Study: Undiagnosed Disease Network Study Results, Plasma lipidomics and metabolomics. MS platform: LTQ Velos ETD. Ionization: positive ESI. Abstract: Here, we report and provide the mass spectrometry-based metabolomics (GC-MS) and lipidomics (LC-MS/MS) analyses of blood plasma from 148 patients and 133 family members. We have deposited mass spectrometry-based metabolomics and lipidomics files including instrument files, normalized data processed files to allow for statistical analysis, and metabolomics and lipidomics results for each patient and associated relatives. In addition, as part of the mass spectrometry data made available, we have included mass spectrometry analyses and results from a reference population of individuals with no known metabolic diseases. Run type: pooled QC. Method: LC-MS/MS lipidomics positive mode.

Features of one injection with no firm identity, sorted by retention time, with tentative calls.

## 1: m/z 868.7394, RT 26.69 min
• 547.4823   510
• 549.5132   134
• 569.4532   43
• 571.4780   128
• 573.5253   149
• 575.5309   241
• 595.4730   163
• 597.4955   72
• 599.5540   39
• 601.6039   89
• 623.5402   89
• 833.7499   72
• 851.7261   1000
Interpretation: Ion formula probably C55H98NO6+.

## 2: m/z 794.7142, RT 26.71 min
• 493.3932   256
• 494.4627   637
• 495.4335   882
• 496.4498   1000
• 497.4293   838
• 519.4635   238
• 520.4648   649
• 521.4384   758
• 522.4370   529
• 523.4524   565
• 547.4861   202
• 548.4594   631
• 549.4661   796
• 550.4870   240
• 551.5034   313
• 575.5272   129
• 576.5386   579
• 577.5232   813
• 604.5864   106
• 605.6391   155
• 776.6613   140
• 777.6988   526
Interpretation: Ion formula probably C49H94NO6+. What was isolated is the M+2 isotope of that ion.

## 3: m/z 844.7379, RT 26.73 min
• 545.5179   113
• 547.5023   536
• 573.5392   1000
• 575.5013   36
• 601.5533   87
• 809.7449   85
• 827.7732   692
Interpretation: Ion formula probably C53H98NO6+. This scan alone may not settle the call. Much of the strong signal is not assigned to this ion.

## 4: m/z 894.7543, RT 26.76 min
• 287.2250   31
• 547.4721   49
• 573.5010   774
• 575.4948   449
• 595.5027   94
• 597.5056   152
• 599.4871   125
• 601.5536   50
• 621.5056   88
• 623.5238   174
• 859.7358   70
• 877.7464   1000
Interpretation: Ion formula probably C57H100NO6+.

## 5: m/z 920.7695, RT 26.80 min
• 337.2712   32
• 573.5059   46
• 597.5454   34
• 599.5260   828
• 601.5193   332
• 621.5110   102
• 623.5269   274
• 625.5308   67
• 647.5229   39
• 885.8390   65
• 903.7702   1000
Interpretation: Ion formula probably C59H102NO6+.
Peak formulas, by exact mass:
  903.7702 C59H101NO5+•
  623.5269 C38H71O6+
  621.5110 C38H69O6+
  601.5193 C39H69O4+
  599.5260 C36H71O6+
  573.5059 C41H65O+

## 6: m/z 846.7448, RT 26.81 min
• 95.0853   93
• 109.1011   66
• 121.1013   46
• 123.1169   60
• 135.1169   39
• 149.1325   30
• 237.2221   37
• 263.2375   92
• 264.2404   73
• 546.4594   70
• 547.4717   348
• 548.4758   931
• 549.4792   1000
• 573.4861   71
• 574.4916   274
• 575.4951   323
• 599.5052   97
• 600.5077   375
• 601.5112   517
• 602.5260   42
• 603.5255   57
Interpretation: Ion formula C53H98NO6+; adduct and structure open. What was isolated is the M+2 isotope of that ion.

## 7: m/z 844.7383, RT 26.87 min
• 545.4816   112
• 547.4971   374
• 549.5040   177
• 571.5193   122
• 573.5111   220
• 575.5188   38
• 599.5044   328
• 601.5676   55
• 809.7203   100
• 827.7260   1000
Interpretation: Ion formula probably C53H98NO6+.

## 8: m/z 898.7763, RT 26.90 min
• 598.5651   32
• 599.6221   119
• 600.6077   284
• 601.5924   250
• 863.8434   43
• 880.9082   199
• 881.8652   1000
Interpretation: Ion formula C57H102NO6+; adduct and structure open. What was isolated is the M+2 isotope of that ion.
